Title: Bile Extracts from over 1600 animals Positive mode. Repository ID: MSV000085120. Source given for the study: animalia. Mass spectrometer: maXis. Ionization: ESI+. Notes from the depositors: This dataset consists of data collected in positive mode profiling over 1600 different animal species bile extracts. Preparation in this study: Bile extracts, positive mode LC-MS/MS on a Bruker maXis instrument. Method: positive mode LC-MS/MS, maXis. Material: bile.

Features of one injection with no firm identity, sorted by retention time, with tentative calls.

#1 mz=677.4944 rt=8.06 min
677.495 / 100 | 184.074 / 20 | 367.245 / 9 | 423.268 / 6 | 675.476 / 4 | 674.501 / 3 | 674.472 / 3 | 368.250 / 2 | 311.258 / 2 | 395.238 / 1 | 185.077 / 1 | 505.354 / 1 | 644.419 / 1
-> Ranked ion formulas (unconfirmed): C40H69O8+ (84% of fragment height). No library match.

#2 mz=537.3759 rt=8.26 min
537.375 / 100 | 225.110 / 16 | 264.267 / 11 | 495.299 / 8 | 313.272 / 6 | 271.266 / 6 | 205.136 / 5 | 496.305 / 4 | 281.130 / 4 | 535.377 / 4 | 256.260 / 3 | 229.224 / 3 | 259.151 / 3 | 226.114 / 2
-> Formula: undetermined. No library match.

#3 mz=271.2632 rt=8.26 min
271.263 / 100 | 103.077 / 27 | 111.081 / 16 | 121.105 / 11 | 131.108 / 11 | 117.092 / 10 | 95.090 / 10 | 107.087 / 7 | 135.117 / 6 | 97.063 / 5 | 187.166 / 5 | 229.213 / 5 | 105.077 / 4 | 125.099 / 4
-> Ion formula C17H35O2+; adduct and structure open.
